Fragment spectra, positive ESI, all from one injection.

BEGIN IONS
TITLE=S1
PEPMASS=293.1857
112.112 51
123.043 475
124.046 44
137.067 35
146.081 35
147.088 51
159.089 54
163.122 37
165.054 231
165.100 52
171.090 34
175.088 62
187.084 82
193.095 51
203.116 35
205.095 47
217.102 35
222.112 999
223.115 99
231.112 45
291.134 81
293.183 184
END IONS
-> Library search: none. Formula candidates: C16H25N2O3+ 0.39. Small ions: 112.112 C7H14N+. RT 39 s.

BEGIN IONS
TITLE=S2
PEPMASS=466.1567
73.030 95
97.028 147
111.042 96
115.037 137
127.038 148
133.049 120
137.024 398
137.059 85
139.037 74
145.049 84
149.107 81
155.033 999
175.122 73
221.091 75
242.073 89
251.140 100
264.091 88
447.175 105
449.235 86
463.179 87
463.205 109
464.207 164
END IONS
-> Likely formula C18H24O13 ([M+NH4]+, ion C18H28NO13+). This scan alone may not settle the call. Estimated probability 0.74. RT 47 s.
Peaks:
  97.028 C5H5O2+
  111.042 C6H7O2+
  115.037 C5H7O3+
  127.038 C6H7O3+
  133.049 C5H9O4+
  137.024 C7H5O3+
  137.059 C8H9O2+
  139.037 C7H7O3+
  145.049 C6H9O4+
  155.033 C7H7O4+

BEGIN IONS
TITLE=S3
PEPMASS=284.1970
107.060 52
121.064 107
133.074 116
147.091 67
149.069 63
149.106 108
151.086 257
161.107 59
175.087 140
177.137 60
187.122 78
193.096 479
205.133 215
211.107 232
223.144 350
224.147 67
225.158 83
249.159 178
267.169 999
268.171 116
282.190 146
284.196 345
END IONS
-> Best ion formula, uncertain: C14H26N3O3+. Estimated probability 0.77. RT 48 s.
Peaks:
  107.060 C6H7N2+ (loss of C8H19NO3)
  121.064 C8H9O+ (loss of C6H17N3O2)
  133.074 C8H9N2+ (loss of C6H17NO3)
  147.091 C9H11N2+ (loss of C5H15NO3)
  149.069 C8H9N2O+ (loss of C6H17NO2)
  149.106 C9H13N2+ (loss of C5H13NO3)
  151.086 C8H11N2O+ (loss of C6H15NO2)
  177.137 C11H17N2+ (loss of C3H9NO3)
  187.122 C12H15N2+ (loss of C2H11NO3)
  205.133 C12H17N2O+ (loss of C2H9NO2)
  211.107 C10H15N2O3+ (loss of C4H11N)
  223.144 C12H19N2O2+ (loss of C2H7NO)
  225.158 C12H21N2O2+ (loss of C2H5NO)
  249.159 C14H21N2O2+ (loss of H2O + NH3)
  267.169 C14H23N2O3+ (loss of NH3)

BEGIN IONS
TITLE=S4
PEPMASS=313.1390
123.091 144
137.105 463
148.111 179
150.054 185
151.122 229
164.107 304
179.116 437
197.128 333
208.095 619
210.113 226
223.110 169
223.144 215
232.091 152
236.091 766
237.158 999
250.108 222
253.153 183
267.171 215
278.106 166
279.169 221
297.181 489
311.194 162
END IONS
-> Best ion formula, uncertain: C14H21N2O6+. This scan alone may not settle the call. Estimated probability 0.75. RT 61 s.
Peaks:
  123.091 C7H11N2+ (loss of C7H10O6)
  137.105 C8H13N2+ (loss of C6H8O6)
  148.111 C10H14N+ (loss of C4H7NO6)
  150.054 C8H8NO2+ (loss of C6H13NO4)
  151.122 C9H15N2+ (loss of C5H6O6)
  164.107 C10H14NO+ (loss of C4H7NO5)
  179.116 C10H15N2O+ (loss of C4H6O5)
  197.128 C10H17N2O2+ (loss of C4H4O4)
  208.095 C11H14NO3+ (loss of C3H7NO3)
  210.113 C11H16NO3+ (loss of C3H5NO3)
  223.144 C12H19N2O2+ (loss of C2H2O4)
  236.091 C12H14NO4+ (loss of C2H7NO2)
  250.108 C13H16NO4+ (loss of CH5NO2)

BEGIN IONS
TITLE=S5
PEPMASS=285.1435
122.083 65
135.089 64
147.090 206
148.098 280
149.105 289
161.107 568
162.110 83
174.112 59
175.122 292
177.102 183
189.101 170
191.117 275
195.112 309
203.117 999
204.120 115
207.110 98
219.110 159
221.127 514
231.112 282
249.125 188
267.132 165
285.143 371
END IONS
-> Likely formula C13H20N2O5 ([M+H]+, ion C13H21N2O5+). This scan alone may not settle the call. Estimated probability 0.86. RT 93 s.
Peaks:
  135.089 C8H11N2+ (loss of C5H10O5)
  147.090 C9H11N2+ (loss of C4H10O5)
  149.105 C9H13N2+ (loss of C4H8O5)
  161.107 C10H13N2+ (loss of C3H8O5)
  174.112 C8H16NO3+ (loss of C5H5NO2)
  175.122 C11H15N2+ (loss of C2H6O5)
  177.102 C10H13N2O+ (loss of C3H8O4)
  189.101 C11H13N2O+ (loss of C2H8O4)
  191.117 C11H15N2O+ (loss of C2H6O4)
  195.112 C10H15N2O2+ (loss of C3H6O3)
  203.117 C12H15N2O+ (loss of CH6O4)
  207.110 C11H15N2O2+ (loss of C2H6O3)
  219.110 C12H15N2O2+ (loss of CH6O3)
  221.127 C12H17N2O2+ (loss of CH2O2 + H2O)
  231.112 C13H15N2O2+ (loss of 3 H2O)
  267.132 C13H19N2O4+ (loss of H2O)
  285.143 C13H21N2O5+ (precursor)

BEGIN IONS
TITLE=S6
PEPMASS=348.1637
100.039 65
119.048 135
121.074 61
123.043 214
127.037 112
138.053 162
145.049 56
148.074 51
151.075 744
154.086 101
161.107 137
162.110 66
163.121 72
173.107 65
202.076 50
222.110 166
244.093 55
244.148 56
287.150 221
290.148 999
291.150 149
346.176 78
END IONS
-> Likely formula C15H22O8 ([M+NH4]+, ion C15H26NO8+). This scan alone may not settle the call. Estimated probability 0.91. RT 101 s.
Peaks:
  119.048 C8H7O+
  123.043 C7H7O2+
  127.037 C6H7O3+
  145.049 C6H9O4+
  151.075 C9H11O2+ (loss of C6H15NO6)
  154.086 C8H12NO2+ (loss of C7H14O6)
  222.110 C12H16NO3+ (loss of C3H10O5)
  244.093 C14H14NO3+ (loss of CH12O5)

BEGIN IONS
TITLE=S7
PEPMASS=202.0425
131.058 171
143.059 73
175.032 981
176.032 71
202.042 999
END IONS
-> Likely Thiabendazole, c1ccc2[nH]c(-c3cscn3)nc2c1 (C10H7N3S, [M+H]+). Likely class: Benzimidazoles. Estimated probability 0.81. RT 126 s.
Peaks:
  131.058 C8H7N2+ (loss of C2HNS)
  143.059 C9H7N2+ (loss of CHNS)
  175.032 C9H7N2S+ (loss of HCN)
  202.042 C10H8N3S+ (precursor)
Chance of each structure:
  Thiabendazole, c1ccc2[nH]c(-c3cscn3)nc2c1 as [M+H]+ (81%)
  4-(3H-benzimidazol-1-ium-1-yl)-1,3-thiazole, c1ccc2c(c1)[nH]c[n+]2-c1cscn1 as [M+H]+ (7%)
  other (12%)

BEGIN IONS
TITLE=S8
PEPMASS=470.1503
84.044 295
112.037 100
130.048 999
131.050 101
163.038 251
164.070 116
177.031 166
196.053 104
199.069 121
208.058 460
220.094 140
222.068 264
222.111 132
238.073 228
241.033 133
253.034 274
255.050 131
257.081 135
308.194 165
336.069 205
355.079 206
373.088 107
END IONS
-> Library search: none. Formula candidates: C16H29N3O11P+ 0.10. Small ions: 84.044 C4H6NO+. RT 179 s.

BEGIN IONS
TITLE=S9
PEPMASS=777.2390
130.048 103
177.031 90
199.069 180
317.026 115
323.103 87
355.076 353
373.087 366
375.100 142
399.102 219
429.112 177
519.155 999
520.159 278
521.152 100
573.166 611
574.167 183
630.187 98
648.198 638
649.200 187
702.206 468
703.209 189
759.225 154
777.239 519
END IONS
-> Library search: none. Formula: undetermined. Losses from the precursor: H2O to 759.225, C2H5NO2 to 702.206, C5H7NO3 to 648.198. RT 181 s.

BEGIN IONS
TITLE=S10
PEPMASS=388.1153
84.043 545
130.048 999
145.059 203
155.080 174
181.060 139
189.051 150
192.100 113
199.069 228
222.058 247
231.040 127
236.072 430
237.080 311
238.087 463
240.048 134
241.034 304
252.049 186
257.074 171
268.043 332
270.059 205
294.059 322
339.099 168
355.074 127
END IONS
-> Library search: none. Formula candidates: C15H22N3O7S+ 0.11. RT 190 s.

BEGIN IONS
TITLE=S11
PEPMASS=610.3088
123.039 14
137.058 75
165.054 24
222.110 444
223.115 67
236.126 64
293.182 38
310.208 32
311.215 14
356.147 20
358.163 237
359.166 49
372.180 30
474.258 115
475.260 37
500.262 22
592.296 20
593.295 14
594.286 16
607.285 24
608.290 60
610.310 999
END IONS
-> Best ion formula, uncertain: C33H44N3O8+. Estimated probability 0.51. RT 198 s.
Peaks:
  137.058 C8H9O2+
  165.054 C9H9O3+
  222.110 C12H16NO3+
  236.126 C13H18NO3+
  293.182 C16H25N2O3+
  310.208 C16H28N3O3+
  356.147 C20H22NO5+
  358.163 C20H24NO5+
  500.262 C28H38NO7+ (loss of C5H6N2O)
  592.296 C33H42N3O7+ (loss of H2O)
  610.310 C33H44N3O8+ (precursor)

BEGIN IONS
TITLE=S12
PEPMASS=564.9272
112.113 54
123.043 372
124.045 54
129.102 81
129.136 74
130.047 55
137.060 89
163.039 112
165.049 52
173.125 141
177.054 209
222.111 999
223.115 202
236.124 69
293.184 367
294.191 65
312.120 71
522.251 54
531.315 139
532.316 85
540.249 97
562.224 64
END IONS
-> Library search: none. Formula: undetermined. Small ions: 129.136 C7H17N2+, 112.113 C7H14N+. RT 202 s.

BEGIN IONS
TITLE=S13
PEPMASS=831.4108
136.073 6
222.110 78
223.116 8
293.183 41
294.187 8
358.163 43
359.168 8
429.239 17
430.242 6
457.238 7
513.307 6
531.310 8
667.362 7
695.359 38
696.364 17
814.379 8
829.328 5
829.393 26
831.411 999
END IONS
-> Best ion formula, uncertain: C45H59N4O11+. Estimated probability 0.61. RT 214 s.
Peaks:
  136.073 C8H10NO+
  222.110 C12H16NO3+
  358.163 C20H24NO5+
  814.379 C45H56N3O11+ (loss of NH3)
  831.411 C45H59N4O11+ (precursor)

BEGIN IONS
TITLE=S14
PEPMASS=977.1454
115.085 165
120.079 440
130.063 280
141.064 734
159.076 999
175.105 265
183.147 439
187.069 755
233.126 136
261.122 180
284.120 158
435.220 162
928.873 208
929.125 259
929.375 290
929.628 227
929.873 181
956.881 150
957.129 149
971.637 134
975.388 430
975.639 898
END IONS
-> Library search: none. Formula: undetermined. Losses from the precursor: HF to 957.129. Small ions: 115.085 C5H11N2O+. RT 231 s.

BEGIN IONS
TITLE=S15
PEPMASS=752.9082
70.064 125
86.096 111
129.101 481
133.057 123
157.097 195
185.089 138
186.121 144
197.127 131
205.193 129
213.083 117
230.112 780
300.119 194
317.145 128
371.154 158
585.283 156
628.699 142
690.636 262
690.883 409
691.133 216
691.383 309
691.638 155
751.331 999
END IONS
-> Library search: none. Formula: undetermined. Small ions: 86.096 C5H12N+, 70.064 C4H8N+. RT 251 s.

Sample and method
Organism: Solanum tuberosum
Acquired on: maXis
Preparation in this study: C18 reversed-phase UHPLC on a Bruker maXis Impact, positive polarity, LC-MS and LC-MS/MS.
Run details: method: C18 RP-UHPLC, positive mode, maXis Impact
Title: Food potato 2018
MassIVE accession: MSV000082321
